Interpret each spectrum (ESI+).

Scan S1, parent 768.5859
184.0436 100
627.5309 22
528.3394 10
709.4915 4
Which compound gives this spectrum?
Tentative composition C44H83NO7P+. This scan alone may not settle the call. (p = 0.77). RT = 20.3 min

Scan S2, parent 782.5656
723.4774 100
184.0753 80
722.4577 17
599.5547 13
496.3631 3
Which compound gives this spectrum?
Tentative composition C44H81NO8P+. RT = 18.9 min

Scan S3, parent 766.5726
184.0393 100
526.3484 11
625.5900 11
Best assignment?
Tentative composition C44H81NO7P+. (p = 0.88). RT = 19.4 min.
Peak formulas, by exact mass: 184.0393: C11H6NO2+; 625.5900: C43H77O2+

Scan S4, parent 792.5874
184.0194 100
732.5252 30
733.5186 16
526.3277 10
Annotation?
Ion C46H83NO7P+, likely [M+H]+ of C46H82NO7P; structure open. Much of the strong signal is not assigned to this ion. RT = 19.7 min

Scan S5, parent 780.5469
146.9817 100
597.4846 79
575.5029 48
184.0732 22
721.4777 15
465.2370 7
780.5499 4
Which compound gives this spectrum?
Ion C42H80NNaO8P+, likely [M+Na]+ of C42H80NO8P; structure open. Likely class: Glycerophospholipids. (p = 0.83). RT = 18.9 min.
Peak formulas, by exact mass: 146.9817: C2H5NaO4P+; 465.2370: C23H39NaO6P+; 575.5029: C37H67O4+; 721.4777: C39H71NaO8P+ loss of C3H9N; 780.5499: C42H80NNaO8P+ precursor

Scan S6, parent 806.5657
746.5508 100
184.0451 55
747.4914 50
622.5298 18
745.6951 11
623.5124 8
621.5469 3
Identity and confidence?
Tentative composition C46H81NO8P+. This scan alone may not settle the call. RT = 17.4 min

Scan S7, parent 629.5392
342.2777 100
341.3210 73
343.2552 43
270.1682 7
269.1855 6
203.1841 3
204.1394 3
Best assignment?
Tentative composition C41H71O4+. What was isolated is the M+2 isotope of that ion. RT = 17.0 min

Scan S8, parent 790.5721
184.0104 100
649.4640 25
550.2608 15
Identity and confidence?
Tentative composition C46H81NO7P+. This scan alone may not settle the call. Much of the strong signal is not assigned to this ion. RT = 19.0 min

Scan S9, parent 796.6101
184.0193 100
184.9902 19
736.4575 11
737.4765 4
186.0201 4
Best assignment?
Tentative composition C46H85NO7P+. What was isolated is the M+2 isotope of that ion. RT = 19.8 min

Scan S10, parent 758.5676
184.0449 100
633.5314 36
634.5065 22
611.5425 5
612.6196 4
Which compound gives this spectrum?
Tentative composition C42H81NO8P+. RT = 19.8 min

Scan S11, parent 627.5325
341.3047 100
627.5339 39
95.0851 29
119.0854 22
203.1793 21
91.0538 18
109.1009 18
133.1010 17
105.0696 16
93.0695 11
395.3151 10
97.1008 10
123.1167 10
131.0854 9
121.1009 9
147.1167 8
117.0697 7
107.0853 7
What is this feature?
Tentative composition C41H71O4+. RT = 17.0 min.
Peak formulas, by exact mass: 91.0538: C7H7+; 93.0695: C7H9+; 95.0851: C7H11+; 97.1008: C7H13+; 105.0696: C8H9+; 107.0853: C8H11+; 109.1009: C8H13+; 117.0697: C9H9+; 119.0854: C9H11+; 121.1009: C9H13+; 123.1167: C9H15+; 131.0854: C10H11+; 133.1010: C10H13+; 147.1167: C11H15+; 203.1793: C15H23+; 341.3047: C21H41O3+; 395.3151: C24H43O4+; 627.5339: C41H71O4+ precursor

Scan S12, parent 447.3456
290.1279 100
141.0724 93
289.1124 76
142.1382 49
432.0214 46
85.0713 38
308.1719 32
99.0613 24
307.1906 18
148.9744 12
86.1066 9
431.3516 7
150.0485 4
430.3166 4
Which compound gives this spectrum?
Tentative composition C28H47O4+. This scan alone may not settle the call. Much of the strong signal is not assigned to this ion. RT = 16.4 min

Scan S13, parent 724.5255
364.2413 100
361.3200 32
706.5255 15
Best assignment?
Tentative composition C41H75NO7P+. This scan alone may not settle the call. RT = 20.0 min

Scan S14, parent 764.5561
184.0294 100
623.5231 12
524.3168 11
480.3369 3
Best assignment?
Tentative composition C44H79NO7P+. This scan alone may not settle the call. RT = 18.2 min

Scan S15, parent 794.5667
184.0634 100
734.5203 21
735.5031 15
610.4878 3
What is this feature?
Tentative composition C45H81NO8P+. This scan alone may not settle the call. RT = 17.9 min

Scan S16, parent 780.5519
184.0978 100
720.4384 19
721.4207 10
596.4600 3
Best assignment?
Tentative composition C44H79NO8P+. RT = 17.3 min

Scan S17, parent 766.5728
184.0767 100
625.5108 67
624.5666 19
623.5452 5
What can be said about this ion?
Tentative composition C44H81NO7P+. RT = 18.4 min

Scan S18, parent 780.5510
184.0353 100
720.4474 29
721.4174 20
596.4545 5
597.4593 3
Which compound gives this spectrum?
Tentative composition C44H79NO8P+. This scan alone may not settle the call. RT = 16.8 min

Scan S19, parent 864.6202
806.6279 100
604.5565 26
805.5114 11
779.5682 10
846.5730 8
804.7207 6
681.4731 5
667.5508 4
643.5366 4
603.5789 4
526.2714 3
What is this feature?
Tentative composition C46H90NO11S+. This scan alone may not settle the call. (p = 0.74). RT = 17.0 min.
Peak formulas, by exact mass: 604.5565: C43H72O+•; 667.5508: C40H75O7+; 779.5682: C42H83O10S+ loss of C4H7NO

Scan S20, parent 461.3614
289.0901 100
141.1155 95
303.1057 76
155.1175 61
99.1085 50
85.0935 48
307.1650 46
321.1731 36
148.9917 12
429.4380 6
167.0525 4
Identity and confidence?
The ion is C29H49O4+. This scan alone may not settle the call. Much of the strong signal is not assigned to this ion. RT = 16.1 min

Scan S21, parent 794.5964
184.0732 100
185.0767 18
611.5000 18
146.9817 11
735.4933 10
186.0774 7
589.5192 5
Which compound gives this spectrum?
Tentatively the lipid PC O-38:6 (C46H82NO7P, [M+H]+). What was isolated is the M+2 isotope of that ion. (p = 0.63). RT = 19.6 min

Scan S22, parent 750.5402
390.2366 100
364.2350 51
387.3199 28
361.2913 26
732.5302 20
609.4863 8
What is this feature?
The ion is C43H77NO7P+. This scan alone may not settle the call. RT = 20.1 min

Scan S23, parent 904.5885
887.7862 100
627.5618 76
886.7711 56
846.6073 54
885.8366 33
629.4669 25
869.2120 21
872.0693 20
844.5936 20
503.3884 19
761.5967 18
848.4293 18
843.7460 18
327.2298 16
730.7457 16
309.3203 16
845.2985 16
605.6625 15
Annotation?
Tentative composition C47H87NO13P+. RT = 16.9 min

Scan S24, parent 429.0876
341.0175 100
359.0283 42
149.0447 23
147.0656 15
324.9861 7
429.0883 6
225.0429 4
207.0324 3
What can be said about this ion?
Reads as siloxane background ion. (p = 0.95). RT = 16.2 min

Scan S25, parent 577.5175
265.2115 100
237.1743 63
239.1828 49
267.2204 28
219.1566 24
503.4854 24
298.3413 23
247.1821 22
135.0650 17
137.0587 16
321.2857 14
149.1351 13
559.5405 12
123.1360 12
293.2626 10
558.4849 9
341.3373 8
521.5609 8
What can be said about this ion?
Tentative composition C37H69O4+. Much of the strong signal is not assigned to this ion. RT = 16.7 min

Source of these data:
Organism or sample type: Homo sapiens
Material: plasma
Method: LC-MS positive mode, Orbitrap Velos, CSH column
Extract: modified Folch chloroform/methanol
Study: From prevention to disease perturbations: A multi-omic assessment of exercise and myocardial infarctions
Accession: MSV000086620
